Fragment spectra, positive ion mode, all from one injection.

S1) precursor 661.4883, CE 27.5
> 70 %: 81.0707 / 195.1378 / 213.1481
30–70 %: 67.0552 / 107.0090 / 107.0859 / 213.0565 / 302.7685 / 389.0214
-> Best ion formula, uncertain: C36H69O10+.
Assigned peaks: 67.0552 C5H7+; 81.0707 C6H9+; 107.0859 C8H11+; 195.1378 C12H19O2+; 213.1481 C12H21O3+
Chance of each structure for C36H68O10 [M+H]+: 0.14 CC(C)CCCC(O)CCC(O)CC(=O)OC(CCCC(C)C)CCC(CC(=O)O)OC(=O)CC(O)CCC(O)CCCC(C)C; 0.86 other

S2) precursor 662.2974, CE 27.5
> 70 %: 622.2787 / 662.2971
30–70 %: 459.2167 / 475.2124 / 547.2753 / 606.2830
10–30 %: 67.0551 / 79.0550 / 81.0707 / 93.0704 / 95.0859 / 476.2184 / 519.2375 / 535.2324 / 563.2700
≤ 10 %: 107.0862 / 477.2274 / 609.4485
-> By mass alone: 107.0862 C8H11+, 95.0859 C7H11+, 93.0704 C7H9+.

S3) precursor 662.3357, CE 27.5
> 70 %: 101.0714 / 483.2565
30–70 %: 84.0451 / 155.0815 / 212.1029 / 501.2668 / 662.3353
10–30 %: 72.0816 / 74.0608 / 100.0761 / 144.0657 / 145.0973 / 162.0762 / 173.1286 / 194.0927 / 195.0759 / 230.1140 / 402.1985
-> Best ion formula, uncertain: C27H48N7O12+. Class: Carboxylic acids and derivatives.
Assigned peaks: 72.0816 C4H10N+; 74.0608 C3H8NO+; 84.0451 C4H6NO+; 100.0761 C5H10NO+; 101.0714 C4H9N2O+; 144.0657 C6H10NO3+; 145.0973 C6H13N2O2+; 155.0815 C7H11N2O2+; 162.0762 C6H12NO4+; 173.1286 C8H17N2O2+; 194.0927 C9H12N3O2+; 195.0759 C9H11N2O3+; 212.1029 C9H14N3O3+; 230.1140 C9H16N3O4+; 662.3353 C27H48N7O12+ precursor

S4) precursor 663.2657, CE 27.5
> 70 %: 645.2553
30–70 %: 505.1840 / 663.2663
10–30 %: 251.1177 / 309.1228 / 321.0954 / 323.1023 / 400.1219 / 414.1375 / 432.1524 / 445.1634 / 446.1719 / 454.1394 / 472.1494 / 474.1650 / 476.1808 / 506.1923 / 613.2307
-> Candidate ion formulas, none certain: C34H39N4O10+ (score 0.33, explains 100%). Neutral losses: H2O to 645.2553.

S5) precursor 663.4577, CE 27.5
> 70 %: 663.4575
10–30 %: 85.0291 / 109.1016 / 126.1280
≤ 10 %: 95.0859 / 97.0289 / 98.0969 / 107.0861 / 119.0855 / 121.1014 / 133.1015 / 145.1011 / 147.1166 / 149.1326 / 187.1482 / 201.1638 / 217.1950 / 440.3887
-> Candidate ion formulas, none certain: C37H63N2O8+ (score 0.56, explains 100%). If C37H63N2O8+: assigned ions: 440.3887 C30H50NO+, 217.1950 C16H25+, 201.1638 C15H21+, 187.1482 C14H19+, 149.1326 C11H17+, 147.1166 C11H15+, 145.1011 C11H13+, 133.1015 C10H13+, 126.1280 C8H16N+, 121.1014 C9H13+, 119.0855 C9H11+, 109.1016 C8H13+, 107.0861 C8H11+, 98.0969 C6H12N+, 97.0289 C5H5O2+, 95.0859 C7H11+, 85.0291 C4H5O2+.

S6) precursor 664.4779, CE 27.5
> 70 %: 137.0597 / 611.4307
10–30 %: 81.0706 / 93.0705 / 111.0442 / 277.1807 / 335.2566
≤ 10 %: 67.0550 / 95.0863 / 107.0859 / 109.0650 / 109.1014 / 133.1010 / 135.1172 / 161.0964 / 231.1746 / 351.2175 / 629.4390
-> Likely formula C38H62O8 ([M+NH4]+, ion C38H66NO8+).
Assigned peaks: 67.0550 C5H7+; 81.0706 C6H9+; 93.0705 C7H9+; 95.0863 C7H11+; 109.0650 C7H9O+; 109.1014 C8H13+; 111.0442 C6H7O2+; 135.1172 C10H15+; 137.0597 C8H9O2+; 161.0964 C11H13O+; 231.1746 C16H23O+; 277.1807 C17H25O3+; 351.2175 C20H31O5+; 611.4307 C38H59O6+ (loss of 2 H2O + NH3)

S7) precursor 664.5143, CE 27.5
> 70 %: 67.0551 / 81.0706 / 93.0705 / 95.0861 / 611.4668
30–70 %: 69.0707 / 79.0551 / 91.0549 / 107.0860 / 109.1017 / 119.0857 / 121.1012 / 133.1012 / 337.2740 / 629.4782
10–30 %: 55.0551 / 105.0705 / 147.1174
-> Best ion formula, uncertain: C39H70NO7+.
Assigned peaks: 55.0551 C4H7+; 67.0551 C5H7+; 69.0707 C5H9+; 79.0551 C6H7+; 81.0706 C6H9+; 91.0549 C7H7+; 93.0705 C7H9+; 95.0861 C7H11+; 105.0705 C8H9+; 107.0860 C8H11+; 109.1017 C8H13+; 119.0857 C9H11+; 121.1012 C9H13+; 133.1012 C10H13+; 147.1174 C11H15+; 337.2740 C21H37O3+; 611.4668 C39H63O5+ (loss of 2 H2O + NH3); 629.4782 C39H65O6+ (loss of H2O + NH3)

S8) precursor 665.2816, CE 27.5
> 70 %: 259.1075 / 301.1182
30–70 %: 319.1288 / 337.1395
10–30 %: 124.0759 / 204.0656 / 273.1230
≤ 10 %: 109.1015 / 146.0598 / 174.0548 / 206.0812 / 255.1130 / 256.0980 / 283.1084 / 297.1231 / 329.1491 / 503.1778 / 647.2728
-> Candidate ion formulas, none certain: C34H41N4O10+ (score 0.29, explains 98%). By mass alone: 124.0759 C7H10NO+, 109.1015 C8H13+.

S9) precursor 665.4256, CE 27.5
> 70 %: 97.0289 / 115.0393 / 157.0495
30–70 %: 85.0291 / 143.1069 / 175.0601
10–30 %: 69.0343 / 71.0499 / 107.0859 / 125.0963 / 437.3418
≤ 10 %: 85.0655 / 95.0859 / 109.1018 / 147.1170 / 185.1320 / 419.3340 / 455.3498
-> [M+H]+ of C37H60O10; a weak lead is CC(=O)OC1C(OC2CCC34CC35CCC3(C)C(C6(C)CCC(C(C)(C)O)O6)C(O)CC3(C)C5CC(O)C4C2(C)C)OCC(O)C1O or something close to it. Class: Steroids and steroid derivatives.
Assigned peaks: 69.0343 C4H5O+; 71.0499 C4H7O+; 85.0291 C4H5O2+; 85.0655 C5H9O+; 95.0859 C7H11+; 97.0289 C5H5O2+; 107.0859 C8H11+; 109.1018 C8H13+; 115.0393 C5H7O3+; 125.0963 C8H13O+; 143.1069 C8H15O2+; 147.1170 C11H15+; 157.0495 C7H9O4+; 175.0601 C7H11O5+; 185.1320 C14H17+; 437.3418 C30H45O2+
Chance of each structure for C37H60O10 [M+H]+: 0.12 CC(=O)OC1C(OC2CCC34CC35CCC3(C)C(C6(C)CCC(C(C)(C)O)O6)C(O)CC3(C)C5CC(O)C4C2(C)C)OCC(O)C1O; 0.88 other

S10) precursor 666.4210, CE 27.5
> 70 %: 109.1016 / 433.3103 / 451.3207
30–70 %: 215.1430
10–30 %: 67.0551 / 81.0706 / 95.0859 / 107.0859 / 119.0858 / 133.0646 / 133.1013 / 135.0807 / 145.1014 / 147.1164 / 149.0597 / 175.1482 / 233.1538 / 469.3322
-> Likely formula C36H56O10 ([M+NH4]+, ion C36H60NO10+).
Assigned peaks: 67.0551 C5H7+; 81.0706 C6H9+; 95.0859 C7H11+; 107.0859 C8H11+; 109.1016 C8H13+; 119.0858 C9H11+; 133.0646 C9H9O+; 133.1013 C10H13+; 135.0807 C9H11O+; 145.1014 C11H13+; 147.1164 C11H15+; 149.0597 C9H9O2+; 175.1482 C13H19+; 215.1430 C15H19O+; 233.1538 C15H21O2+; 469.3322 C30H45O4+

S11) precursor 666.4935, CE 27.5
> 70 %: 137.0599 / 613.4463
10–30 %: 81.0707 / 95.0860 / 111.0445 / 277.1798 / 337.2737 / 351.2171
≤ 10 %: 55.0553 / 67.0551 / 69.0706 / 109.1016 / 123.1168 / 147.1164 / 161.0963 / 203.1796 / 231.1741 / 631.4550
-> Likely formula C38H64O8 ([M+NH4]+, ion C38H68NO8+).
Assigned peaks: 67.0551 C5H7+; 81.0707 C6H9+; 95.0860 C7H11+; 111.0445 C6H7O2+; 123.1168 C9H15+; 137.0599 C8H9O2+; 147.1164 C11H15+; 161.0963 C11H13O+; 203.1796 C15H23+; 231.1741 C16H23O+; 277.1798 C17H25O3+; 337.2737 C21H37O3+; 351.2171 C20H31O5+; 613.4463 C38H61O6+ (loss of 2 H2O + NH3)

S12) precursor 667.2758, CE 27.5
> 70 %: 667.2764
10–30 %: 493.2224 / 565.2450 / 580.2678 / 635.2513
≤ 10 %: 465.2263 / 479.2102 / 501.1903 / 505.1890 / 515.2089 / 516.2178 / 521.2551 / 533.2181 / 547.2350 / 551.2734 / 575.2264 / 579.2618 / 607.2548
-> Likely formula C37H38N4O8 ([M+H]+, ion C37H39N4O8+). Class: Tetrapyrroles and derivatives.
Assigned peaks: 493.2224 C29H33O7+; 505.1890 C30H25N4O4+; 516.2178 C34H30NO4+; 565.2450 C33H33N4O5+; 575.2264 C31H33N3O8+•; 579.2618 C34H35N4O5+ (loss of C3H4O3); 607.2548 C35H35N4O6+ (loss of C2H4O2); 635.2513 C36H35N4O7+ (loss of CH4O); 667.2764 C37H39N4O8+ precursor

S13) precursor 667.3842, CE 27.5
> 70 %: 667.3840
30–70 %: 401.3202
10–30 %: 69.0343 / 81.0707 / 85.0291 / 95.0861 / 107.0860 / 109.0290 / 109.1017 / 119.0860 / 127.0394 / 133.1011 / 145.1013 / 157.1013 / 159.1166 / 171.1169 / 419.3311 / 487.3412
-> Candidate ion formulas, none certain: C39H55O9+ (score 0.87, explains 91%). Top candidate: [M+H]+ of C39H54O9. If C39H55O9+: peaks explained: 487.3412 C30H47O5+, 419.3311 C30H43O+, 401.3202 C30H41+, 171.1169 C13H15+, 159.1166 C12H15+, 157.1013 C12H13+, 145.1013 C11H13+, 133.1011 C10H13+, 127.0394 C6H7O3+, 119.0860 C9H11+, 109.1017 C8H13+, 109.0290 C6H5O2+, 107.0860 C8H11+, 95.0861 C7H11+, 85.0291 C4H5O2+, 81.0707 C6H9+, 69.0343 C4H5O+.

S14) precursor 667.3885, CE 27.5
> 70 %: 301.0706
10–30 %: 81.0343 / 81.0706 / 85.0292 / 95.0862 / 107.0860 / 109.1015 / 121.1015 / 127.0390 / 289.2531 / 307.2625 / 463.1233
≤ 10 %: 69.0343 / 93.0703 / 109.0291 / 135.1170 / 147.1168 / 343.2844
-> By mass alone: 147.1168 C11H15+, 135.1170 C10H15+, 127.0390 C6H7O3+, 121.1015 C9H13+, 109.1015 C8H13+, 109.0291 C6H5O2+, 107.0860 C8H11+, 95.0862 C7H11+, 93.0703 C7H9+, 81.0706 C6H9+.

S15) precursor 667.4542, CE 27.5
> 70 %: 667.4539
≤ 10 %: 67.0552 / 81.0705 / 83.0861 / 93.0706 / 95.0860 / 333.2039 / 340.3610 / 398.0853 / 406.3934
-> Candidate ion formulas, none certain: C39H64NaO7+ (score 0.32, explains 62%). By mass alone: 95.0860 C7H11+, 93.0706 C7H9+, 83.0861 C6H11+, 81.0705 C6H9+.

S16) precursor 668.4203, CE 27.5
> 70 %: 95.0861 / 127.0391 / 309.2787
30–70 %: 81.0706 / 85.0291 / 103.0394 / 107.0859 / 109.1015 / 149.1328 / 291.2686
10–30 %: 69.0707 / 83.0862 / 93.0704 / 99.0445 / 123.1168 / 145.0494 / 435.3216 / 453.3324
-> By mass alone: 149.1328 C11H17+, 127.0391 C6H7O3+, 123.1168 C9H15+, 109.1015 C8H13+, 107.0859 C8H11+, 103.0394 C4H7O3+, 99.0445 C5H7O2+, 95.0861 C7H11+, 93.0704 C7H9+, 85.0291 C4H5O2+, 83.0862 C6H11+.

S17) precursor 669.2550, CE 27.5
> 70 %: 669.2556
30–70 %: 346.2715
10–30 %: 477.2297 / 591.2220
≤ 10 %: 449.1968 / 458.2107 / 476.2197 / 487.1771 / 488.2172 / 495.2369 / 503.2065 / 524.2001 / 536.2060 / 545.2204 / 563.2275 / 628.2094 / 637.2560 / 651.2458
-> Candidate ion formulas, none certain: C36H37N4O9+ (score 0.20, explains 81%). Neutral losses: H2O to 651.2458.

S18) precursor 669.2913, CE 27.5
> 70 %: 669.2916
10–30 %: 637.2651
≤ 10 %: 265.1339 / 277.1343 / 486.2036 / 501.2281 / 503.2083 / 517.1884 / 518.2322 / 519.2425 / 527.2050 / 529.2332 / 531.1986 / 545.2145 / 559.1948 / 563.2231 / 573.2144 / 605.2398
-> Best ion formula, uncertain: C37H41N4O8+. Class: Tetrapyrroles and derivatives.
Assigned peaks: 265.1339 C17H17N2O+; 277.1343 C18H17N2O+; 486.2036 C28H28N3O5+; 529.2332 C31H33N2O6+; 573.2144 C34H29N4O5+ (loss of C3H12O3); 605.2398 C35H33N4O6+ (loss of C2H8O2); 637.2651 C36H37N4O7+ (loss of CH4O); 669.2916 C37H41N4O8+ precursor

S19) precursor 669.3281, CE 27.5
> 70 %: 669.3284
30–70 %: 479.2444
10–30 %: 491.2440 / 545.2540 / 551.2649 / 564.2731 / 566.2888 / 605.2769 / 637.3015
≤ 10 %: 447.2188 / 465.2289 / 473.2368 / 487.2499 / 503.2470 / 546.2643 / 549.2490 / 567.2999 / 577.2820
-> Best ion formula, uncertain: C38H45N4O7+. Class: Tetrapyrroles and derivatives.
Assigned peaks: 545.2540 C33H37O7+; 546.2643 C36H36NO4+; 549.2490 C33H33N4O4+; 551.2649 C33H35N4O4+; 564.2731 C31H38N3O7+; 566.2888 C31H40N3O7+; 577.2820 C35H37N4O4+ (loss of C3H8O3); 605.2769 C36H37N4O5+ (loss of C2H8O2); 637.3015 C37H41N4O6+ (loss of CH4O); 669.3284 C38H45N4O7+ precursor
Chance of each structure for C38H44N4O7 [M+H]+: 0.14 CCc1c(C)c2[nH]c1=Cc1[nH]c3c(c1C)C(=O)C(C)(C(=O)OC)C3=C1NC(=Cc3[nH]c(c(CC(=O)OC)c3C)C=2)C(C)C1CCC(=O)OC; 0.86 other

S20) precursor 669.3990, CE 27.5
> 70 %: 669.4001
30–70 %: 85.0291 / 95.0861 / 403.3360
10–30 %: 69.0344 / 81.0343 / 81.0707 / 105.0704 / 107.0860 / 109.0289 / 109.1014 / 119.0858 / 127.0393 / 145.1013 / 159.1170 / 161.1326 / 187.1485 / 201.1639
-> Candidate ion formulas, none certain: C39H57O9+ (score 0.89, explains 86%). Top candidate: [M+H]+ of C39H56O9. If C39H57O9+: assigned ions: 403.3360 C30H43+, 201.1639 C15H21+, 187.1485 C14H19+, 161.1326 C12H17+, 159.1170 C12H15+, 145.1013 C11H13+, 127.0393 C6H7O3+, 119.0858 C9H11+, 109.1014 C8H13+, 109.0289 C6H5O2+, 107.0860 C8H11+, 105.0704 C8H9+, 95.0861 C7H11+, 85.0291 C4H5O2+, 81.0707 C6H9+, 81.0343 C5H5O+, 69.0344 C4H5O+.

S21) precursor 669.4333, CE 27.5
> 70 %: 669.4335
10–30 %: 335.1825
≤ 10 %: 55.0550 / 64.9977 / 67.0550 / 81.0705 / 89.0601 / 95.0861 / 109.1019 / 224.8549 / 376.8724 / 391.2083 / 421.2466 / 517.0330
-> Candidate ion formulas, none certain: C35H61N2O10+ (score 0.10, explains 68%). By mass alone: 109.1019 C8H13+, 95.0861 C7H11+, 89.0601 C4H9O2+, 81.0705 C6H9+.

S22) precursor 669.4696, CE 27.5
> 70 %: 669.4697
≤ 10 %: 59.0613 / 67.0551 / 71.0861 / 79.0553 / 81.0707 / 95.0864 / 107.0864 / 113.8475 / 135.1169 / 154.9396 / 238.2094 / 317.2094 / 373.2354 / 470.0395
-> Best ion formula, uncertain: C39H66NaO7+. This spectrum alone may not be enough to confirm it.
Assigned peaks: 67.0551 C5H7+; 71.0861 C5H11+; 79.0553 C6H7+; 81.0707 C6H9+; 95.0864 C7H11+; 107.0864 C8H11+; 135.1169 C10H15+; 317.2094 C18H30NaO3+; 373.2354 C21H34NaO4+; 669.4697 C39H66NaO7+ precursor

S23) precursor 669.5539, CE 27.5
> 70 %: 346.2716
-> Best ion formula, uncertain: C40H74N2NaO4+.
Assigned peaks: 346.2716 C20H37NNaO2+

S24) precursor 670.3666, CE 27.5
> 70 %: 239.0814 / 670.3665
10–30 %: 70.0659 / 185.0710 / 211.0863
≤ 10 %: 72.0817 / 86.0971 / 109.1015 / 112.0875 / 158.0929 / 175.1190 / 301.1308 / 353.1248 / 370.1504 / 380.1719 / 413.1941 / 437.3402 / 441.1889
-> By mass alone: 158.0929 C6H12N3O2+, 109.1015 C8H13+.

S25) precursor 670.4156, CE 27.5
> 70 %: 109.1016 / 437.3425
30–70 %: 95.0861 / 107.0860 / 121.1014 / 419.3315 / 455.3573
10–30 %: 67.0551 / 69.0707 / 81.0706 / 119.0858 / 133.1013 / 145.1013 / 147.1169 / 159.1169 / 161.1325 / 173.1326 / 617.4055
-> Best ion formula, uncertain: C35H60NO11+.
Assigned peaks: 67.0551 C5H7+; 69.0707 C5H9+; 81.0706 C6H9+; 95.0861 C7H11+; 107.0860 C8H11+; 109.1016 C8H13+; 119.0858 C9H11+; 121.1014 C9H13+; 133.1013 C10H13+; 145.1013 C11H13+; 147.1169 C11H15+; 159.1169 C12H15+; 161.1325 C12H17+; 173.1326 C13H17+

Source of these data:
Species named by the depositors: Astragalus membranaceus
Instrument: Q Exactive
Title: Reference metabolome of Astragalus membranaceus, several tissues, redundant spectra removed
